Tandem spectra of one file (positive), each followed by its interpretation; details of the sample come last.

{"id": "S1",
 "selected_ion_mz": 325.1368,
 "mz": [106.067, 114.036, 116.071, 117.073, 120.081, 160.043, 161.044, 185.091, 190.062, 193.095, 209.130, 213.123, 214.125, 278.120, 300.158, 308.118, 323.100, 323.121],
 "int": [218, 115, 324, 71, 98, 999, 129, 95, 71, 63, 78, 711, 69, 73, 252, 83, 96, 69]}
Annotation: Fragments with one fitting formula: 120.081 C8H10N+, 116.071 C5H10NO2+. Observed at 2.8 min.

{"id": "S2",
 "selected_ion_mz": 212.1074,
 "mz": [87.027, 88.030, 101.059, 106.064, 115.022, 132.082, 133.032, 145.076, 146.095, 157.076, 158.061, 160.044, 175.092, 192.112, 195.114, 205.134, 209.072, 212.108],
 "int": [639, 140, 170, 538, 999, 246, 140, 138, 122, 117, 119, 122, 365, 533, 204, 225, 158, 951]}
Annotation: Fragments with one fitting formula: 157.076 C10H9N2+, 145.076 C9H9N2+. Observed at 2.9 min.

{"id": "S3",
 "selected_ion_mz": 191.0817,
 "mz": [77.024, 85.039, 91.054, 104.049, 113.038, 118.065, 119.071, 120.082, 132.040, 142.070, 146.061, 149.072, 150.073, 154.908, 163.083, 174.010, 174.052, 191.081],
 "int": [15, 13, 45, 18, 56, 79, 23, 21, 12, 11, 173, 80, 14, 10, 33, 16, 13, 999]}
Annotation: Likely formula C10H10N2O2 ([M+H]+, ion C10H11N2O2+). (p = 0.71). Observed at 2.8 min.
Peaks:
m/z 85.039 C3H5N2O+
m/z 91.054 C7H7+
m/z 104.049 C7H6N+ (loss of C3H5NO2)
m/z 113.038 C9H5+ (loss of CH6N2O2)
m/z 118.065 C8H8N+ (loss of C2H3NO2)
m/z 120.082 C8H10N+ (loss of C2HNO2)
m/z 146.061 C9H8NO+ (loss of CH3NO)
m/z 149.072 C8H9N2O+ (loss of C2H2O)
m/z 191.081 C10H11N2O2+ (precursor)

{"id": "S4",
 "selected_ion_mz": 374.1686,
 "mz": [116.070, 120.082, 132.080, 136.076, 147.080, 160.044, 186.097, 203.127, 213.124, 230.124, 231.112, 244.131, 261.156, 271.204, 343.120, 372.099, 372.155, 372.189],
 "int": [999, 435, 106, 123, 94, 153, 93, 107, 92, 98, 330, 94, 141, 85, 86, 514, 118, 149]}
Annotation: Ion formula probably C19H24N3O5+. A better scan would help confirm this. Observed at 2.9 min.

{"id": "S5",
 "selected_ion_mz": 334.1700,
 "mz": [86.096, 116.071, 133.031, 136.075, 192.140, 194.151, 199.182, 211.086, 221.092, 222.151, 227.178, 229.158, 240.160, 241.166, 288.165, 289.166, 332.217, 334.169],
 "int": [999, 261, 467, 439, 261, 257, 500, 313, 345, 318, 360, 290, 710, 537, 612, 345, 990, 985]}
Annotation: Ion formula probably C15H28NO5S+. A better scan would help confirm this. Observed at 2.8 min.

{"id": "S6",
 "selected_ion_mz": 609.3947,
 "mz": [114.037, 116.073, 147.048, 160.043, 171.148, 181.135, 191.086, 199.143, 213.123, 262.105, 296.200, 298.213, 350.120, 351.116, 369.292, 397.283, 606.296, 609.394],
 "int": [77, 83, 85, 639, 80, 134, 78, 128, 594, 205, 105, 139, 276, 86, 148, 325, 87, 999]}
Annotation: Ion formula probably C30H53N6O7+. A better scan would help confirm this. (p = 0.60). Observed at 2.9 min.
Peaks:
m/z 171.148 C9H19N2O+
m/z 191.086 C15H11+
m/z 213.123 C10H17N2O3+
m/z 296.200 C20H26NO+
m/z 298.213 C15H28N3O3+
m/z 350.120 C15H18N4O6+•
m/z 351.116 C14H17N5O6+•
m/z 369.292 C24H37N2O+
m/z 609.394 C30H53N6O7+ (precursor)

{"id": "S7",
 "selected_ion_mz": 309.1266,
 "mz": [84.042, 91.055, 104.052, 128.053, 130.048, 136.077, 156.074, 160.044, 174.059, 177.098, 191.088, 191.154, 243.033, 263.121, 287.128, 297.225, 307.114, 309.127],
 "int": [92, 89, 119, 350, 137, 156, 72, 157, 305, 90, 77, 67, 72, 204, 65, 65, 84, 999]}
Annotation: [M+H]+ of C15H20N2O3S, probably benzylpenilloic acid, CC1(C)SC(CNC(=O)Cc2ccccc2)NC1C(=O)O. (p = 0.72). Observed at 2.9 min.
Candidates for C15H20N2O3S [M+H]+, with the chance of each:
benzylpenilloic acid, CC1(C)SC(CNC(=O)Cc2ccccc2)NC1C(=O)O (0.72)
not listed (0.28)
Peaks:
m/z 91.055 C7H7+ benzyl/tropylium
m/z 128.053 C6H10NS+
m/z 136.077 C8H10NO+ (piece *NC(=O)Cc1ccccc1)
m/z 160.044 C6H10NO2S+ (piece *C1NC(C(=O)O)C(C)(C)S1)
m/z 174.059 C7H12NO2S+ (piece *CC1NC(C(=O)O)C(C)(C)S1)
m/z 191.088 C12H15S+
m/z 191.154 C12H19N2+
m/z 263.121 C14H19N2OS+ (loss of CH2O2)
m/z 309.127 C15H21N2O3S+ (precursor)

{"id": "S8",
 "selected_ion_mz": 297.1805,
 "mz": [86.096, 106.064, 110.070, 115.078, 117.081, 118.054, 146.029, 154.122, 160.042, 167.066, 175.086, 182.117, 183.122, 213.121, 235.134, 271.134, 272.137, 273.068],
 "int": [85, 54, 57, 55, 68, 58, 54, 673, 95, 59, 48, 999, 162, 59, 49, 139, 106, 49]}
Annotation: Ion formula probably C15H25N2O4+. (p = 0.64). Observed at 3.0 min.
Peaks:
m/z 86.096 C5H12N+
m/z 154.122 C9H16NO+
m/z 182.117 C10H16NO2+
m/z 235.134 C14H19O3+ (loss of CH6N2O)

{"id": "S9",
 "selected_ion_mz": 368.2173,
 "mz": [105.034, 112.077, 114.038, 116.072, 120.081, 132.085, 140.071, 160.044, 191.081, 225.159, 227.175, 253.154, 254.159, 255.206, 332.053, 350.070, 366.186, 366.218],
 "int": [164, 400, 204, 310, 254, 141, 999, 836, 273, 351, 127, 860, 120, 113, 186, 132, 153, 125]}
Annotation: Likely formula C18H29N3O5 ([M+H]+, ion C18H30N3O5+). (p = 0.75). Observed at 2.9 min.
Candidates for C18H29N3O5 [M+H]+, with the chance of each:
CCC(C)C(NC(=O)C1CCCN1C(C)=O)C(=O)N1CCCC1C(=O)O (in silico) (0.08)
CC(=O)N1CCCC1C(=O)NC(CC(C)C)C(=O)N1CCCC1C(=O)O (in silico) (0.07)
not listed (0.85)
Peaks:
m/z 105.034 C7H5O+
m/z 112.077 C6H10NO+
m/z 120.081 C8H10N+
m/z 140.071 C7H10NO2+
m/z 191.081 C10H11N2O2+
m/z 225.159 C12H21N2O2+
m/z 227.175 C12H23N2O2+
m/z 253.154 C13H21N2O3+
m/z 255.206 C14H27N2O2+

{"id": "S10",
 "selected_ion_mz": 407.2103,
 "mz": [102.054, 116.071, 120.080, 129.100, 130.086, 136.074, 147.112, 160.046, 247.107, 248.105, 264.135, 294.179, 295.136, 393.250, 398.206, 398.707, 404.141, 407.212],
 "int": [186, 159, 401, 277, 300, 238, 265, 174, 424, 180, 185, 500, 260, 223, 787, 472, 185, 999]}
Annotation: Fragments with one fitting formula: 147.112 C6H15N2O2+, 116.071 C5H10NO2+. Observed at 2.8 min.

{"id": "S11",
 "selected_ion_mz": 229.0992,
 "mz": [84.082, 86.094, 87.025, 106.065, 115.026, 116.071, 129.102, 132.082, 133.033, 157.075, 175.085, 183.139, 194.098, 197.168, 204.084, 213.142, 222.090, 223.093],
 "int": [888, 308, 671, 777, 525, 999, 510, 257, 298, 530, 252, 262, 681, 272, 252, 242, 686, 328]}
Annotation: Fragments with one fitting formula: 116.071 C5H10NO2+, 106.065 C7H8N+. Observed at 2.8 min.

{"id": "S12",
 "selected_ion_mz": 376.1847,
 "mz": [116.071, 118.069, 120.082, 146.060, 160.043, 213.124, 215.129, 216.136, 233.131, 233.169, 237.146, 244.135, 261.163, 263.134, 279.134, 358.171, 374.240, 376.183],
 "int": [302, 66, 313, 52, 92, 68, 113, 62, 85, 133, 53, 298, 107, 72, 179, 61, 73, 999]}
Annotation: Fragments with one fitting formula: 116.071 C5H10NO2+. Observed at 2.8 min.

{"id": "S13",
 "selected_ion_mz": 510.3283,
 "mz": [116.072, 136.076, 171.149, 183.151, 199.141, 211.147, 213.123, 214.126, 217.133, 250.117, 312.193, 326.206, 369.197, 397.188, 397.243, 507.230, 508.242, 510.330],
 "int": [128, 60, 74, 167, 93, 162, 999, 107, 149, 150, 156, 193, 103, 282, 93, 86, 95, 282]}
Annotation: Tentatively CC(C)C(N)C(=O)NC(C(=O)NC(C(=O)N1CCCC1C(=O)N1CCCC1C(=O)O)C(C)C)C(C)C or a related isomer (C25H43N5O6, [M+H]+). A better scan would help confirm this. (p = 0.56). Observed at 2.9 min.
Candidates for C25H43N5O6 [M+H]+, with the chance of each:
CC(C)C(N)C(=O)NC(C(=O)NC(C(=O)N1CCCC1C(=O)N1CCCC1C(=O)O)C(C)C)C(C)C (0.56)
not listed (0.44)
Peaks:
m/z 136.076 C8H10NO+
m/z 171.149 C9H19N2O+
m/z 213.123 C10H17N2O3+
m/z 217.133 C13H17N2O+
m/z 326.206 C16H28N3O4+
m/z 397.243 C19H33N4O5+
m/z 510.330 C25H44N5O6+ (precursor)

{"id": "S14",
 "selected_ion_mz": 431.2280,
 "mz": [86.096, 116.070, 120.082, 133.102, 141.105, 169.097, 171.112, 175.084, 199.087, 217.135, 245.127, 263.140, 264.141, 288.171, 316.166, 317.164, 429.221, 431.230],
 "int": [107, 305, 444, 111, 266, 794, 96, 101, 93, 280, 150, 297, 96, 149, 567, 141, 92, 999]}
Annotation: Ion formula probably C22H31N4O5+. (p = 0.58). Observed at 3.0 min.
Peaks:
m/z 86.096 C5H12N+
m/z 169.097 C8H13N2O2+
m/z 199.087 C12H11N2O+
m/z 263.140 C14H19N2O3+
m/z 288.171 C16H22N3O2+
m/z 316.166 C17H22N3O3+
m/z 317.164 C21H21N2O+
m/z 431.230 C22H31N4O5+ (precursor)

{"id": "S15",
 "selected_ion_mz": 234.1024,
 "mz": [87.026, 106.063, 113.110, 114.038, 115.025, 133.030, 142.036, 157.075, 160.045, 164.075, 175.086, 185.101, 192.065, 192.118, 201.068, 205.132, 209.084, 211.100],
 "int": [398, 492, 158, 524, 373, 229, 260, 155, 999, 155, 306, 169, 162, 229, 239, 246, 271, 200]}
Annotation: Unassigned. Observed at 2.8 min.

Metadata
Organism or sample type: Mus musculus
Acquired on: maXis
Preparation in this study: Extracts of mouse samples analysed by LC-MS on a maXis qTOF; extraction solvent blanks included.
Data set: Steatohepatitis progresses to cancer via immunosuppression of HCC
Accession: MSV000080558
